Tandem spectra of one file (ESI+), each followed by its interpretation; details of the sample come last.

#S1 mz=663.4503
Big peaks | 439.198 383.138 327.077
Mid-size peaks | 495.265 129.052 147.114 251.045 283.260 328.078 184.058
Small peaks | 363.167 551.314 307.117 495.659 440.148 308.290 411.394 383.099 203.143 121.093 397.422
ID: C42H64O4P+; most likely C42H63O4P as [M+H]+. No structure assigned. Retention time: 669 s. CE 51.

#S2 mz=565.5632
Big peaks | 310.307 [C20H40NO+] 282.278 [C18H36NO+]
Small peaks | 309.321 109.100 [C8H13+] 311.314 117.068 [C9H9+] 283.278 133.080 281.294 128.106 [C7H14NO+] 123.090 327.333 436.159 284.292
ID: Likely N-[2-(hexadecanoylamino)ethyl]octadecanamide, CCCCCCCCCCCCCCCCCC(=O)NCCNC(=O)CCCCCCCCCCCCCCC or a close isomer (C36H72N2O2, [M+H]+). Confidence 0.72. Retention time: 669 s. CE 43.
Chance of each structure for C36H72N2O2 [M+H]+: N-[2-(hexadecanoylamino)ethyl]octadecanamide, CCCCCCCCCCCCCCCCCC(=O)NCCNC(=O)CCCCCCCCCCCCCCC 0.72; other 0.28

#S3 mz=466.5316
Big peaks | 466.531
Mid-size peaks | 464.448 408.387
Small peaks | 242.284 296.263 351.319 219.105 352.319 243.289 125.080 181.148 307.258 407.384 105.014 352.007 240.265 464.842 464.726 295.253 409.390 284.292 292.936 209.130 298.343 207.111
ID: Ion formula probably C32H68N+. A better scan would help confirm this. Retention time: 672 s. CE 35.

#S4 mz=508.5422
Big peaks | 508.540 [precursor]
Mid-size peaks | 256.262 [C16H34NO+] 284.293 [C18H38NO+]
Small peaks | 284.325 218.113 270.312 506.560 256.298 [C17H38N+] 116.106 [C6H14NO+] 476.138 105.110 285.297 467.506 506.517 193.080 257.263 439.462 130.124 243.287 157.096 102.087 270.275 284.910 256.791
ID: [M+H]+ of C34H69NO; a weak lead is N-octadecylhexadecanamide, CCCCCCCCCCCCCCCCCCNC(=O)CCCCCCCCCCCCCCC or something close to it. Class: Fatty Acyls. Confidence 0.66. Retention time: 672 s. CE 38.
Chance of each structure for C34H69NO [M+H]+: N-octadecylhexadecanamide, CCCCCCCCCCCCCCCCCCNC(=O)CCCCCCCCCCCCCCC 0.66; N-hexadecyloctadecanamide, CCCCCCCCCCCCCCCCCC(=O)NCCCCCCCCCCCCCCCC 0.14; other 0.20

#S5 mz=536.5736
Big peaks | 536.571 [precursor] 282.277 [C18H36NO+]
Mid-size peaks | 284.292 [C18H38NO+]
Small peaks | 534.559 285.296 355.378 270.316 102.093 130.112 109.101 [C8H13+] 267.270 341.358 195.133 254.241 340.361 281.295 260.193 377.333 352.351 326.338 354.373 172.172 126.088 186.156 494.521 311.292 534.521
ID: [M+H]+ of C36H73NO; a weak lead is N-octadecyloctadecanamide, CCCCCCCCCCCCCCCCCCNC(=O)CCCCCCCCCCCCCCCCC or something close to it. Class: Fatty Acyls. Confidence 0.68. Retention time: 672 s. CE 40.
Chance of each structure for C36H73NO [M+H]+: N-octadecyloctadecanamide, CCCCCCCCCCCCCCCCCCNC(=O)CCCCCCCCCCCCCCCCC 0.68; other 0.32

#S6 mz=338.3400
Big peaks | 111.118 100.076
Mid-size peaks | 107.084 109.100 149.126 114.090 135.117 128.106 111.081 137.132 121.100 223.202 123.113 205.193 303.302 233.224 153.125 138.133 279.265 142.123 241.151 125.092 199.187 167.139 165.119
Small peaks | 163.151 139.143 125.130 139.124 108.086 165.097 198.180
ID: Composition C22H44NO+; not identified further. A better scan would help confirm this. Retention time: 673 s. CE 24.6.

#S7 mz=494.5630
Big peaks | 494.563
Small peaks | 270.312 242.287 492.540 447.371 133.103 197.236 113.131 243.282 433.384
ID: Ion formula probably C34H72N+. A better scan would help confirm this. Retention time: 675 s. CE 37.1.

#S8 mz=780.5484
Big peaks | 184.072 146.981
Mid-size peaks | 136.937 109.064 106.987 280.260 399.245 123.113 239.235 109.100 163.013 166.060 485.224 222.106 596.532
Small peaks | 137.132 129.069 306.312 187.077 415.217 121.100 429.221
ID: Lipid PC 36:5 (C44H78NO8P, [M+H]+); chains and positions are not fixed. Retention time: 675 s. CE 60.

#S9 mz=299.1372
Big peaks | 299.138 [precursor] 271.143 [C16H19N2O2+ (CO lost)]
Mid-size peaks | 225.101 [C14H13N2O+ (C3H6O2 lost)] 212.129 [C14H16N2+•] 240.122 211.120 239.117 [C15H15N2O+ (C2H4O2 lost)] 284.116
Small peaks | 257.125 252.155 236.103 282.276 281.223 242.104 [C14H14N2O2+•] 272.140 165.065 [C8H9N2O2+] 211.143 195.104 [C14H13N+•] 211.084 [C13H11N2O+ (C4H8O2 lost)] 159.118 181.085 [C10H13O3+] 158.102 146.059 [C9H8NO+] 183.090 [C12H11N2+] 172.073 182.081 268.030 208.072 254.124 226.113 147.116 [C11H15+] 222.090 [C15H12NO+ (C2H7NO2 lost)] 253.101 253.133 229.131 [C14H17N2O+ (C3H2O2 lost)] 231.112
ID: C17H19N2O3+; most likely C17H18N2O3 as [M+H]+. No structure assigned. Confidence 0.84. Retention time: 678 s. CE 21.

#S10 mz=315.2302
Big peaks | 109.064 [C7H9O+]
Small peaks | 123.080 [C8H11O+] 297.219 [C21H29O+ (H2O lost)] 315.230 [precursor] 177.126 [C12H17O+] 107.083 279.207 [C21H27+ (2 H2O lost)] 191.140 189.127 147.116 207.169 269.121 197.126 145.099 139.109 267.116 239.171 272.141 123.049 298.302 124.043 201.123 255.115 245.188 215.174 287.196 179.143 122.103 119.084 173.126
ID: [M+H]+ of C21H30O2; a weak lead is progesterone, CC(=O)C1CCC2C3CCC4=CC(=O)CCC4(C)C3CCC12C or something close to it. The call may need more than this one scan. Confidence 0.56. Retention time: 681 s. CE 23.
Chance of each structure for C21H30O2 [M+H]+: progesterone, CC(=O)C1CCC2C3CCC4=CC(=O)CCC4(C)C3CCC12C 0.43; C=C1CCC(O)CC1=CC=C1CCCC2(C)C(C(C)=O)CCC12 0.06; CC(=O)C1CCC2C1CCC1(C)C2CCC2=CC(=O)CCC21C 0.05; CC(C)C12CCC3C(CCC4=CC(=O)CCC43C)C1CCC2=O 0.03; other 0.43

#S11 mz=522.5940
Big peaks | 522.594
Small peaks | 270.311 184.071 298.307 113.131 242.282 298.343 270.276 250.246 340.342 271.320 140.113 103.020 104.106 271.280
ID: By mass alone: 113.131 C8H17+, 104.106 C5H14NO+. Retention time: 683 s. CE 39.

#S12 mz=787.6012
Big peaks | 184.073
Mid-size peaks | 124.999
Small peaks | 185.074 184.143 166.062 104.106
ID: Ion formula probably C44H85NO8P+. Class: Glycerophospholipids. What was isolated is the M+1 isotope of that ion. Confidence 0.89. Retention time: 683 s. CE 61.

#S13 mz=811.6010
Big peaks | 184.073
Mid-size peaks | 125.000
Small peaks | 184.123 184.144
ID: Probably PC 38:4, C46H84NO8P, as [M+H]+. What was isolated is the M+1 isotope of that ion. Confidence 0.84. Retention time: 683 s. CE 62.

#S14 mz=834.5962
Big peaks | 184.072 [C5H15NO4P+]
Mid-size peaks | 146.981 124.999 [C2H6O4P+]
Small peaks | 184.048 162.943 342.304 164.073 502.326 [C26H49NO6P+] 133.101 111.118 185.074 209.072
ID: Probably PC 40:6, C48H84NO8P, as [M+H]+. Confidence 0.83. Retention time: 684 s. CE 64.3.

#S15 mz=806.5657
Big peaks | 184.072 [C5H15NO4P+]
Mid-size peaks | 146.981 124.999 [C2H6O4P+] 163.012 133.100 [C10H13+]
Small peaks | 111.117 137.131 [C10H17+] 136.930 131.067 119.086 135.116 229.087 195.066
ID: Probably PC 38:6, C46H80NO8P, as [M+H]+. A better scan would help confirm this. Confidence 0.80. Retention time: 684 s. CE 62.

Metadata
Species: Homo sapiens
Acquired on: Agilent 6550 QTOF
Material: follicular fluid
Method: RPLC positive mode
Run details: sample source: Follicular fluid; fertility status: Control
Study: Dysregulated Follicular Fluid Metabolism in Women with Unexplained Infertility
